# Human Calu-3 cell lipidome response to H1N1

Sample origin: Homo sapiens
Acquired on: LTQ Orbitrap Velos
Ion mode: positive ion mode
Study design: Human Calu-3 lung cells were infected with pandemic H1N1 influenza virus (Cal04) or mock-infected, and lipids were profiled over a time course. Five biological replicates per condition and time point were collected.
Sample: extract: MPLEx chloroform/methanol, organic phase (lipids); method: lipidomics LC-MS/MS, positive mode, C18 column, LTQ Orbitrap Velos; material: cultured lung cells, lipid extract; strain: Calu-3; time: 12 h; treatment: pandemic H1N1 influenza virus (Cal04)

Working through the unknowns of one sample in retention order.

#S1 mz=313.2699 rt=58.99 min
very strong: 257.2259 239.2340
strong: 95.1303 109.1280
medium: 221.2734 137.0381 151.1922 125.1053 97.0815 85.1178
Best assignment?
Ion formula C19H37O3+; adduct and structure open. This scan alone may not settle the call.

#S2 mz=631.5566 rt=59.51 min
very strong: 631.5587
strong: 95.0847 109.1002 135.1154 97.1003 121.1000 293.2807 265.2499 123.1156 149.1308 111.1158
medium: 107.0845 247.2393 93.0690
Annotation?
Low-mass fragments fit 149.1308 C11H17+, 135.1154 C10H15+, 123.1156 C9H15+, 121.1000 C9H13+, 111.1158 C8H15+, 109.1002 C8H13+, 107.0845 C8H11+, 97.1003 C7H13+, 95.0847 C7H11+, 93.0690 C7H9+. Formula candidates: C36H75N2O6+ (100% of fragment height). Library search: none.

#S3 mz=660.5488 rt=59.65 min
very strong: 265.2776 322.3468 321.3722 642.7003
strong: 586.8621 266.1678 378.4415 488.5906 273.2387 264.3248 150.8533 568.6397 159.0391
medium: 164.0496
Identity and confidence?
Ion formula C41H74NO5+; adduct and structure open. This scan alone may not settle the call.

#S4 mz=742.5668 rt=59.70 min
very strong: 339.2857 [C21H39O3+] 353.3014 [C22H41O3+] 184.0713 [C5H15NO4P+]
strong: 683.4904 404.2879 [C21H43NO4P+]
medium: 390.2729 [C20H41NO4P+] 537.5182 [C35H69O3+] 742.5642 [C42H81NO7P+ precursor] 146.9802 601.5067 365.3013 [C23H41O3+] 367.3165 [C23H43O3+]
Identity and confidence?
Ion formula probably C42H81NO7P+.

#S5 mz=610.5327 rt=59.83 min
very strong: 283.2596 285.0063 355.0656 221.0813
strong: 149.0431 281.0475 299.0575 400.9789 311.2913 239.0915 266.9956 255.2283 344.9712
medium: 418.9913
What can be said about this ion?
Likely siloxane background ion.

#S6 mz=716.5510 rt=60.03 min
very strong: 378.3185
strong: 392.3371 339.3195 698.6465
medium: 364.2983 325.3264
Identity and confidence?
Ion formula C40H79NO7P+; adduct and structure open. This scan alone may not settle the call.

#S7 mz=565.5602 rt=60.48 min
very strong: 310.3068 [C20H40NO+] 282.2759 [C18H36NO+]
strong: 299.3026 [C18H39N2O+] 327.3331 [C20H43N2O+] 309.3230 [C20H41N2+] 281.2923 [C18H37N2+]
Best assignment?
Tentatively N-[2-(hexadecanoylamino)ethyl]octadecanamide, CCCCCCCCCCCCCCCCCC(=O)NCCNC(=O)CCCCCCCCCCCCCCC or a related isomer (C36H72N2O2, [M+H]+). Class: Fatty Acyls.
Possible structures for C36H72N2O2 [M+H]+ (probability): N-[2-(hexadecanoylamino)ethyl]octadecanamide, CCCCCCCCCCCCCCCCCC(=O)NCCNC(=O)CCCCCCCCCCCCCCC 0.43 | none of these 0.57

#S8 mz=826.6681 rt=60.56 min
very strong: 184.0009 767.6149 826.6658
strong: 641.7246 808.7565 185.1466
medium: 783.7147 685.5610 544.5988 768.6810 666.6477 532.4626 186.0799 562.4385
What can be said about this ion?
Ion formula probably C48H92NO9+. This ion alone may not settle the call.
